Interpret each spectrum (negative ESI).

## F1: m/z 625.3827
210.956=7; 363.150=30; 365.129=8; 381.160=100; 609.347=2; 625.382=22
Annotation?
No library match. Candidate ion formulas, none certain: C31H61O8S2-, score 0.89. If right, neutral C31H62O8S2, [M-H]-. Eluted at 15.7 min. CE 40.

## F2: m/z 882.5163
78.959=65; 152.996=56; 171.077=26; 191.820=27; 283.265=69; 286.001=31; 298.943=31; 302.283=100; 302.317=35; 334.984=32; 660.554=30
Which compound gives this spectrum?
Main product ions: 283.265 C18H35O2-, 152.996 C3H6O5P-, 78.959 O3P-. Best ion formula, uncertain: C46H77NO13P-. Eluted at 15.8 min. CE 40.

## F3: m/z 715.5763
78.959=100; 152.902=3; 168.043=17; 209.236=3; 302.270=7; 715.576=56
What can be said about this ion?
Likely the lipid SM 35:1;O2 (C40H81N2O6P, [M-H]-). Eluted at 15.8 min. CE 40.

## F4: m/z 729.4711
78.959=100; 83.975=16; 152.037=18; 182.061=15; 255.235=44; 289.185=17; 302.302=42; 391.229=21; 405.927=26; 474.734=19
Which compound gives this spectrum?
Best ion formula, uncertain: C39H70O10P-. This scan alone may not settle the call. Eluted at 15.8 min. CE 40.

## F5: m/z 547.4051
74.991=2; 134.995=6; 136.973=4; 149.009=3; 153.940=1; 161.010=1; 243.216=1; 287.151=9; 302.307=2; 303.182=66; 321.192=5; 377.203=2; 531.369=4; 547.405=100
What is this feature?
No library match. Candidate ion formulas, none certain: C30H59O6S-, score 0.52. If right, neutral C30H60O6S, [M-H]-. Eluted at 15.8 min. CE 40.

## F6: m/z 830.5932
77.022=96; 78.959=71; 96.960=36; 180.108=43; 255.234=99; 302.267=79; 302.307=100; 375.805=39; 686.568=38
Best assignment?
Fragments: 686.568 C43H77NO3P-, 302.307 C18H40NO2-, 255.234 C16H31O2-, 78.959 O3P-. Best ion formula, uncertain: C45H85NO10P-. Eluted at 15.9 min. CE 40.

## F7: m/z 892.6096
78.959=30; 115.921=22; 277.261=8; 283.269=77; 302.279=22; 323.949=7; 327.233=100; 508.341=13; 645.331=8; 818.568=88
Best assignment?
Best ion formula, uncertain: C50H87NO10P-. This scan alone may not settle the call. Eluted at 15.9 min. CE 40.

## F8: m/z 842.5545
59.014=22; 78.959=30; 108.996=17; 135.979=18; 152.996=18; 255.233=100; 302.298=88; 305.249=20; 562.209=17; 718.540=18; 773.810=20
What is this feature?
A weak lead: PC 36:4;O, C44H80NO9P, [M+HCOO]-. This scan alone may not settle the call. Eluted at 15.9 min. CE 40.

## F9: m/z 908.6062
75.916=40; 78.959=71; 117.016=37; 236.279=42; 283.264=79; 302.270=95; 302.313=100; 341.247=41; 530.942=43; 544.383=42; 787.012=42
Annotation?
Composition C50H87NO11P-; not identified further. This scan alone may not settle the call. Eluted at 15.9 min. CE 40.

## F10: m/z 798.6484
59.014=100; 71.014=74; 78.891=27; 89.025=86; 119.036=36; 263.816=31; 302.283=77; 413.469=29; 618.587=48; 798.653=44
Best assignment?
Peaks explained: 89.025 C3H5O3-, 71.014 C3H3O2-, 59.014 C2H3O2-. Likely the lipid HexCer 40:1;O3 (C46H89NO9, [M-H]-). Eluted at 15.9 min. CE 40.

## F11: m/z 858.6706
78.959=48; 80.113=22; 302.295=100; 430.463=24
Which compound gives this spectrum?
Best ion formula, uncertain: C48H92NO11-. This ion alone may not settle the call. Eluted at 15.9 min. CE 40.

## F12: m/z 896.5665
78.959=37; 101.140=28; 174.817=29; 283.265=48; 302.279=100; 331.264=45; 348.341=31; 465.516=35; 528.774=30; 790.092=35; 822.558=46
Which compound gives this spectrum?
Best ion formula, uncertain: C48H83NO12P-. This scan alone may not settle the call. Some main peaks are unassigned, so the spectrum may be mixed. The spectrum may be mixed. Eluted at 15.9 min. CE 40.

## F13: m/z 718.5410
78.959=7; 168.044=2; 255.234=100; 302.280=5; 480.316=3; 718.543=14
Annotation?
Likely the lipid PE 34:0 (C39H78NO8P, [M-H]-). Eluted at 16.0 min. CE 40.

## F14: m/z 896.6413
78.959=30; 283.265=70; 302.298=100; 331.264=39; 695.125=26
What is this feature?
Best ion formula, uncertain: C50H91NO10P-. Class: Glycerophospholipids. The spectrum may be mixed. Eluted at 16.0 min. CE 40.

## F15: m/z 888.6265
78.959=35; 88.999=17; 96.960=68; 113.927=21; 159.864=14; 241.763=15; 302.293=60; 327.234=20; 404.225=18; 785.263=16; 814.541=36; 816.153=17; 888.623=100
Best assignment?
Best ion formula, uncertain: C48H90NO11S-. This scan alone may not settle the call. Some main peaks are unassigned, so the spectrum may be mixed. Eluted at 16.0 min. CE 40.

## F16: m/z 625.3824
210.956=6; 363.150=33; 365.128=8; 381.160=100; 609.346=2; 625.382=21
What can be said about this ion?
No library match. Candidate ion formulas, none certain: C31H61O8S2-, score 0.40. Eluted at 16.0 min. CE 40.

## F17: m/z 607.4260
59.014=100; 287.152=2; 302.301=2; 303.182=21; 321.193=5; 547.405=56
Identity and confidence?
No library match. Formula: undetermined. Mass differences fit C2H4O2 to 547.405. Eluted at 16.1 min. CE 40.

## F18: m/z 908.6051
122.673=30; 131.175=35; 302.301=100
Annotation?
Composition C50H87NO11P-; not identified further. This scan alone may not settle the call. Eluted at 16.1 min. CE 40.

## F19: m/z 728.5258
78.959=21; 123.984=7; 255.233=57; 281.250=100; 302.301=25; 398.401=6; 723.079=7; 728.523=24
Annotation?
Fragments: 281.250 C18H33O2-, 255.233 C16H31O2-, 78.959 O3P-. Likely formula C40H76NO8P ([M-H]-, ion C40H75NO8P-). Eluted at 16.1 min. CE 40.
Structure candidates for C40H76NO8P [M-H]-, most likely first: PE-NMe(18:2(9Z,12Z)/16:0), CCCCCC=CCC=CCCCCCCCC(=O)OCC(COP(=O)(O)OCCNC)OC(=O)CCCCCCCCCCCCCCC (11%) | PE-NMe(16:0/18:2(9Z,12Z)), CCCCCC=CCC=CCCCCCCCC(=O)OC(COC(=O)CCCCCCCCCCCCCCC)COP(=O)(O)OCCNC (9%) | none of these (80%)

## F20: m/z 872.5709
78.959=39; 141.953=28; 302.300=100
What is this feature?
Best ion formula, uncertain: C46H83NO12P-. This scan alone may not settle the call. Eluted at 16.1 min. CE 40.

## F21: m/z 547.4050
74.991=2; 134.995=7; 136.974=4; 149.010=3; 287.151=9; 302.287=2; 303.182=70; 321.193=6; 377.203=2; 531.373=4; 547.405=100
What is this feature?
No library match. Candidate ion formulas, none certain: C30H59O6S-, score 0.51. If right, neutral C30H60O6S, [M-H]-. Under C30H59O6S-: main product ions: 303.182 C15H27O6-, 287.151 C14H23O6-. Eluted at 16.2 min. CE 40.

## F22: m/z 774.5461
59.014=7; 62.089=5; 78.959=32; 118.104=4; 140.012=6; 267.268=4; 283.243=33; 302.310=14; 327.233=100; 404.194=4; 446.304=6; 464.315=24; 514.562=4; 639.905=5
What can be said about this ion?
A weak lead: PE O-40:7, C45H78NO7P, [M-H]-. Eluted at 16.2 min. CE 40.

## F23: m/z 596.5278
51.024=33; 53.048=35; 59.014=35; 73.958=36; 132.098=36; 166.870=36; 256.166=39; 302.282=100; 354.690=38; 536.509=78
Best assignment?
Best ion formula, uncertain: C36H70NO5-. Eluted at 16.2 min. CE 40.

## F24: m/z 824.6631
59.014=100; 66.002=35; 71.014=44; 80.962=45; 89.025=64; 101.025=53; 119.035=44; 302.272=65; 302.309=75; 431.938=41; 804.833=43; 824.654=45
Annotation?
A weak lead: HexCer 42:2;O3, C48H91NO9, [M-H]-. This scan alone may not settle the call. Eluted at 16.2 min. CE 40.

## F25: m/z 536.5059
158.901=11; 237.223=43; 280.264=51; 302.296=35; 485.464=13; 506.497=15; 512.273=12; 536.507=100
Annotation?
Composition C34H66NO3-; not identified further. Eluted at 16.2 min. CE 40.

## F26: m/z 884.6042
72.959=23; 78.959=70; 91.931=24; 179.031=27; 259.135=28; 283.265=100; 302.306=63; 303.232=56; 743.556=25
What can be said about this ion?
A weak lead: PC 38:4;O, C46H84NO9P, [M+CH3COO]-. Eluted at 16.2 min. CE 40.

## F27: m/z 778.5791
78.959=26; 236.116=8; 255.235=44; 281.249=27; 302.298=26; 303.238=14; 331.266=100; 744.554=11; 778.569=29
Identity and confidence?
Likely formula C45H82NO7P ([M-H]-, ion C45H81NO7P-). Class: Glycerophospholipids. This scan alone may not settle the call. Eluted at 16.3 min. CE 40.

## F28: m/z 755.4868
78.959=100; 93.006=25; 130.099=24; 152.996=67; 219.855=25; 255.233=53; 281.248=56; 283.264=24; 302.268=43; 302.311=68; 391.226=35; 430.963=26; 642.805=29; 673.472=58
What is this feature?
Best ion formula, uncertain: C41H72O10P-. This scan alone may not settle the call. Eluted at 16.3 min. CE 40.

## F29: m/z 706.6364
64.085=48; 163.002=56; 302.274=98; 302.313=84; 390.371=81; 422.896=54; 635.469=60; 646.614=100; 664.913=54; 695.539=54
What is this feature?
Likely formula C42H81NO3 ([M+CH3COO]-, ion C44H84NO5-). Some main peaks are unassigned, so the spectrum may be mixed. Eluted at 16.3 min. CE 40.

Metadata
MS platform: Thermo Q Exactive HF hybrid Orbitrap
Preparation in this study: Cortex ground in liquid nitrogen, extracted with 80% methanol, diluted to 53% methanol, centrifuged. Reversed-phase UHPLC (Hypersil GOLD aQ) on Q Exactive HF, positive and negative modes; Compound Discoverer 3.1.
Sample metadata: run type: pooled QC; chromatography: Reversed phase; Thermo Hypersil GOLD aQ (100 x 2.1mm,1.9um); material: Brain cortex
Title: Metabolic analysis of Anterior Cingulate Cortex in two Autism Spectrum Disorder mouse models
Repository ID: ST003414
